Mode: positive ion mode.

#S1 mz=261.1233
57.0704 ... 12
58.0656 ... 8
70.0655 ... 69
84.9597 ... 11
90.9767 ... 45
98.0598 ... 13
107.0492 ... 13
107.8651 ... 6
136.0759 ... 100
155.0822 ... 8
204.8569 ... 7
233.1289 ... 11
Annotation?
Mass differences fit CO to 233.1289. By mass alone: 136.0759 C8H10NO+, 107.0492 C7H7O+, 70.0655 C4H8N+, 58.0656 C3H8N+, 57.0704 C4H9+. Often a marker: 136.0759 (tyrosine immonium), 70.0655 (proline immonium); isomers are possible. No formula scored well. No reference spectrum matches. Elutes at 7.5 min.

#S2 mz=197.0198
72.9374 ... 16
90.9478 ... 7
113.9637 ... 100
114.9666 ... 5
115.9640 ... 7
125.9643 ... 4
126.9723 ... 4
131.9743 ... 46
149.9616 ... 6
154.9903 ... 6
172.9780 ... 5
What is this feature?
Reads as inorganic or metal-containing ion. Elutes at 7.6 min.

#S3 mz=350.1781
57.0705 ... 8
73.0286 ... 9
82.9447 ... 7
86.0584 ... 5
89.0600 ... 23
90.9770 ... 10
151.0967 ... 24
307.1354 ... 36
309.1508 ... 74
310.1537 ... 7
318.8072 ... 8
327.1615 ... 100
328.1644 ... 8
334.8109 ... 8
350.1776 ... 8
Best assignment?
By mass alone: 89.0600 C4H9O2+, 73.0286 C3H5O2+, 57.0705 C4H9+. Often a marker: 89.0600 (polyethylene glycol unit); isomers are possible. No formula scored well. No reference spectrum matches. Elutes at 7.6 min.

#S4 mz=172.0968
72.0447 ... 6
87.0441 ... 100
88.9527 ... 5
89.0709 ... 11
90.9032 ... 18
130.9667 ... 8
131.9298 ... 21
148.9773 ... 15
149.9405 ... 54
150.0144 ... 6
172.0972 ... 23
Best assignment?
Best ion formula, uncertain: C8H14NO3+. Elutes at 7.6 min.

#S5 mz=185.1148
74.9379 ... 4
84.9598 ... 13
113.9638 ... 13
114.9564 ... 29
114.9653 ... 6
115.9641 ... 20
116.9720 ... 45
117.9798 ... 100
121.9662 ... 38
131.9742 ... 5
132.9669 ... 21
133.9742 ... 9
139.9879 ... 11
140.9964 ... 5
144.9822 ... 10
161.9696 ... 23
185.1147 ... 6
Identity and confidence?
Reads as inorganic or metal-containing ion. Elutes at 7.6 min.

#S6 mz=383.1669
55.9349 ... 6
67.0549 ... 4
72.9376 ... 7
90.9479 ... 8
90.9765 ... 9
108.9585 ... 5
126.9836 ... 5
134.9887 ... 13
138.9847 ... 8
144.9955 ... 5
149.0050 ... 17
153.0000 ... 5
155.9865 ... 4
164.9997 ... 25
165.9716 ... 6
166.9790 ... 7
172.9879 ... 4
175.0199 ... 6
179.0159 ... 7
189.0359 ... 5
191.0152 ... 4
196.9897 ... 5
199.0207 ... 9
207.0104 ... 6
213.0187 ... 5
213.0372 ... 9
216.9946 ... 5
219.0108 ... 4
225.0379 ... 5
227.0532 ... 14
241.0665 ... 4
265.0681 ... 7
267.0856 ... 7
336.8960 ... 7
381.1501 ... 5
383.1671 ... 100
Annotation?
By mass alone: 67.0549 C5H7+. No formula scored well. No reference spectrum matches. Elutes at 7.6 min.

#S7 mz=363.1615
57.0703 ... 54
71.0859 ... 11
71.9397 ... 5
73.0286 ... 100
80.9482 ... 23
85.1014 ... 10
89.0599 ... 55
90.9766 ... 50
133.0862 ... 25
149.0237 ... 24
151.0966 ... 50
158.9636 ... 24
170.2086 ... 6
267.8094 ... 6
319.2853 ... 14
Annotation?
By mass alone: 133.0862 C6H13O3+, 89.0599 C4H9O2+, 85.1014 C6H13+, 73.0286 C3H5O2+, 71.0859 C5H11+, 57.0703 C4H9+. Often a marker: 133.0862 (polyethylene glycol unit), 89.0599 (polyethylene glycol unit); isomers are possible. Formula candidates: C20H27O4S+ (score 0.11, explains 64%). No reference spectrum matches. Elutes at 7.7 min.

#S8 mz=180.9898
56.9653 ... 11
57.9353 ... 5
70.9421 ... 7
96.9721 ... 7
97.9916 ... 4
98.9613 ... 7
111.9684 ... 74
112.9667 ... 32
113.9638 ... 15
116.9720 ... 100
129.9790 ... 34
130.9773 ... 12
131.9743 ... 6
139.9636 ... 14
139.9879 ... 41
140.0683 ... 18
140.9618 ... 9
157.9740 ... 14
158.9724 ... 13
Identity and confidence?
Reads as inorganic or metal-containing ion. Elutes at 7.7 min.

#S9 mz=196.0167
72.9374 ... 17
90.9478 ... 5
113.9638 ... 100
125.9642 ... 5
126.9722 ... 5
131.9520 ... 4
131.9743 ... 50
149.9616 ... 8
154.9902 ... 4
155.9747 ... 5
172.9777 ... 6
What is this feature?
Reads as inorganic or metal-containing ion. Elutes at 7.8 min.

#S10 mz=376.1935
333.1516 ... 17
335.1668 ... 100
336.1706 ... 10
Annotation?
Formula candidates: C21H30NO3S+ (score 0.42, explains 63%); C15H31NNaO8+ (score 0.26, explains 68%). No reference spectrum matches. Elutes at 7.8 min.

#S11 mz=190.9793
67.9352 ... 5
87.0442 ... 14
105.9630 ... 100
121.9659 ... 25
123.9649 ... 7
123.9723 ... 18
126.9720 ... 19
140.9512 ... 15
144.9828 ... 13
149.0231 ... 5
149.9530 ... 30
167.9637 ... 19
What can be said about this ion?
Reads as inorganic or metal-containing ion. Elutes at 7.9 min.

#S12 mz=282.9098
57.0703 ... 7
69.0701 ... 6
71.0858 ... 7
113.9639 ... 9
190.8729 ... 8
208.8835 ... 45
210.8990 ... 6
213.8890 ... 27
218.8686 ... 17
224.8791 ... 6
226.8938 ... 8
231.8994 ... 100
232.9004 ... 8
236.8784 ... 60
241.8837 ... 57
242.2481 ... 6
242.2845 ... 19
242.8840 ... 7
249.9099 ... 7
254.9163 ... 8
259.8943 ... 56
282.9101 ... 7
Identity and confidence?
Reads as inorganic or metal-containing ion. Elutes at 7.9 min.

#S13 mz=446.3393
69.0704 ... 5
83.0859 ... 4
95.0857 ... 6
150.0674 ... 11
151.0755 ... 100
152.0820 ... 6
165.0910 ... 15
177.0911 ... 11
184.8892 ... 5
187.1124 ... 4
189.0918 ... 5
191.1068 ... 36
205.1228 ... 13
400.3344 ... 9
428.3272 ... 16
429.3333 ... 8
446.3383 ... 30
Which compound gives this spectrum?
Formula candidates: C24H49NO4P+ (score 0.58, explains 85%); C26H44N3O3+ (score 0.39, explains 89%). If right, neutral C24H48NO4P, [M+H]+. Under C24H49NO4P+: assigned ions: 428.3272 C24H47NO3P+, 187.1124 C13H15O+, 95.0857 C7H11+, 83.0859 C6H11+, 69.0704 C5H9+. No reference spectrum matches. Elutes at 8.1 min.

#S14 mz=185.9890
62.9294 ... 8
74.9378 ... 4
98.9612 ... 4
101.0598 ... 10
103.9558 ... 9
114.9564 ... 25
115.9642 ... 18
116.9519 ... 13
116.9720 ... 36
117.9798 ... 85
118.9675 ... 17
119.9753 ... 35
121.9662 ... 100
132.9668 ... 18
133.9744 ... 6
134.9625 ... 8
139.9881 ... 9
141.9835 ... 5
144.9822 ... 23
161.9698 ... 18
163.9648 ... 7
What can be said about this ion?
Reads as inorganic or metal-containing ion. Elutes at 8.2 min.

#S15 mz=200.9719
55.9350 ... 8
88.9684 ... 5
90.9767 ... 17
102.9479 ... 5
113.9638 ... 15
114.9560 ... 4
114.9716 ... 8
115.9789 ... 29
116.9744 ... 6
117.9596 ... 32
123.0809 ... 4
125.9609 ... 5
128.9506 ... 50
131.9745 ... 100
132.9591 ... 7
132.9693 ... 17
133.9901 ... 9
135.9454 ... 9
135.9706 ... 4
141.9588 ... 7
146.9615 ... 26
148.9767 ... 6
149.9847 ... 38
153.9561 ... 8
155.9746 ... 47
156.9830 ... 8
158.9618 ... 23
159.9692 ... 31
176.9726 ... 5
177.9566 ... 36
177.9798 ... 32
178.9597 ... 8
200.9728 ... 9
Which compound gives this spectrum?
Reads as iron adduct ion (FeC5H7NO4+). Elutes at 8.2 min.

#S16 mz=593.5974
309.3262 ... 38 = C20H41N2+
310.3094 ... 100 = C20H40NO+
327.3373 ... 17 = C20H43N2O+
344.1724 ... 5
Annotation?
Likely CCCCCCCCCCCCCCCCCC(=O)NCCNC(=O)CCCCCCCCCCCCCCCCC or a close isomer (C38H76N2O2, [M+H]+). Likely class: Fatty Acyls. Elutes at 8.2 min.
Candidates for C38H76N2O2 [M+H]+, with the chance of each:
- CCCCCCCCCCCCCCCCCC(=O)NCCNC(=O)CCCCCCCCCCCCCCCCC 0.75
- not listed 0.25

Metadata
Organism or sample type: Mus musculus
Instrument: Q Exactive
Preparation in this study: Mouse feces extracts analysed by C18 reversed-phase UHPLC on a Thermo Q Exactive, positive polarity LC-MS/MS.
Medium: high-fat diet
Material: feces
Genotype: wild type
Study: SEED - Fpr1
Repository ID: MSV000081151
